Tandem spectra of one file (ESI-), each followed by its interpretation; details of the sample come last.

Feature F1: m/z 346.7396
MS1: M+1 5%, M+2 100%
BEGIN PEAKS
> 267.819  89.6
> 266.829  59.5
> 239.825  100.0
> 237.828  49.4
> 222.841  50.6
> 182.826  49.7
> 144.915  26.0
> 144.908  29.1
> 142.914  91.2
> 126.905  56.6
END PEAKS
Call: Likely inorganic or metal-containing ion. Retention 0.6 min.

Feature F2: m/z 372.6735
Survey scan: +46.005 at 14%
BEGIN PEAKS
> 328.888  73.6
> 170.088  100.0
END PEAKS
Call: Likely inorganic or metal-containing ion. A better scan would help confirm this. Retention 5.0 min.

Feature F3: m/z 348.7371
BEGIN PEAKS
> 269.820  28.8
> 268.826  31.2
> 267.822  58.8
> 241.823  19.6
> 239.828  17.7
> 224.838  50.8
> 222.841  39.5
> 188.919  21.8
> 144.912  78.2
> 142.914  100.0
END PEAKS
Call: Likely inorganic or metal-containing ion. The spectrum may be mixed. Retention 0.6 min.

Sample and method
Sample origin: Asparagopsis taxiformis
Mass spectrometer: Bruker timsTOF
Study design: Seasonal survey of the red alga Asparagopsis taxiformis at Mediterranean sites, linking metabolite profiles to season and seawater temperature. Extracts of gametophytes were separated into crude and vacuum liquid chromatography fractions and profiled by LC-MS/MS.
Sampling year: 2021
Material: gametophyte thalli
Time: Winter
Sample metadata: site: Bat galim; sample source: sample
Title: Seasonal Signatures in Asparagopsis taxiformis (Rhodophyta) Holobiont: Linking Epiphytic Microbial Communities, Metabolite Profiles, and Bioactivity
